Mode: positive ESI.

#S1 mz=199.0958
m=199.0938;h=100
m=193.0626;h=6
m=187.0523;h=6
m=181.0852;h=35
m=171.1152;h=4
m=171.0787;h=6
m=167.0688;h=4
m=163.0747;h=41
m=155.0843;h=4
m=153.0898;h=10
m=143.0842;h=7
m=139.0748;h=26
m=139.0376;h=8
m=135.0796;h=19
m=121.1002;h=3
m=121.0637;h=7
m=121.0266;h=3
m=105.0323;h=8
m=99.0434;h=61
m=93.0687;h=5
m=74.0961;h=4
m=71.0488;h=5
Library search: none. Formula candidates: C10H15O4+ 0.96. Top candidate: [M+H]+ of C10H14O4. Under C10H15O4+: assigned ions: 181.0852 C10H13O3+, 167.0688 C9H11O3+, 163.0747 C10H11O2+, 153.0898 C9H13O2+, 139.0748 C8H11O2+, 139.0376 C7H7O3+, 135.0796 C9H11O+, 121.1002 C9H13+, 121.0637 C8H9O+, 105.0323 C7H5O+, 99.0434 C5H7O2+, 93.0687 C7H9+, 71.0488 C4H7O+. Mass differences fit H2O to 181.0852, 2 H2O to 163.0747, C2H4O2 to 139.0748, CH2O2 + H2O to 135.0796. Eluted at 134 s.

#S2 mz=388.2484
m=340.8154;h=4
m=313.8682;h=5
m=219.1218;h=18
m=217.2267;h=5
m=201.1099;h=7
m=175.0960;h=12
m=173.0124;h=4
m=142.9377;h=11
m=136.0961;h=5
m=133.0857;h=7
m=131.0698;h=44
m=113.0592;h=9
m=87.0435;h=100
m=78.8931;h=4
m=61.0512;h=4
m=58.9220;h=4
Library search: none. Formula candidates: C23H34NO4+ 0.19. By mass alone: 133.0857 C6H13O3+, 131.0698 C6H11O3+, 113.0592 C6H9O2+, 87.0435 C4H7O2+. Eluted at 164 s.

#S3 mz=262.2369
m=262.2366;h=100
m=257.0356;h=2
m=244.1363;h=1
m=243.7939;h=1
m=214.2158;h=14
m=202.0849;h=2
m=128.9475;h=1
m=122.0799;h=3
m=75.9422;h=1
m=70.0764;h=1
Best ion formula, uncertain: C14H32NO3+. Confidence 0.72. Eluted at 378 s.
Assigned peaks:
262.2366 C14H32NO3+ precursor
214.2158 C13H28NO+ (CH4O2 lost)
122.0799 C4H12NO3+ (C10H20 lost)

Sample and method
Source given for the study: environmental samples
Mass spectrometer: LTQ Orbitrap Elite
Sample: material: sea spray aerosol on filter
Data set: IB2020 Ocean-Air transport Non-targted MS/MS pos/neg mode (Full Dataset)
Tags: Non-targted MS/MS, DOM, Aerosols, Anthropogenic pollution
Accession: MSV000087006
